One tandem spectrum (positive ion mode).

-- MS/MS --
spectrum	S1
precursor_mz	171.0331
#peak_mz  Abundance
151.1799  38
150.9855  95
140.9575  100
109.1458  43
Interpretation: Reads as inorganic or metal-containing ion. (p = 0.65). RT = 110 s

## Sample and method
Source: Fungi
Acquired on: amaZon X
Study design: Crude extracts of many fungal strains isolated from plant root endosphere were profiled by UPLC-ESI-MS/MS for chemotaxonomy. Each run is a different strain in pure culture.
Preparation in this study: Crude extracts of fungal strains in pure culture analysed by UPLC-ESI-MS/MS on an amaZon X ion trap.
This injection: material: crude extract of pure fungal culture; setting: root endosphere isolate; method: UPLC-ESI-MS/MS, amaZon X
Data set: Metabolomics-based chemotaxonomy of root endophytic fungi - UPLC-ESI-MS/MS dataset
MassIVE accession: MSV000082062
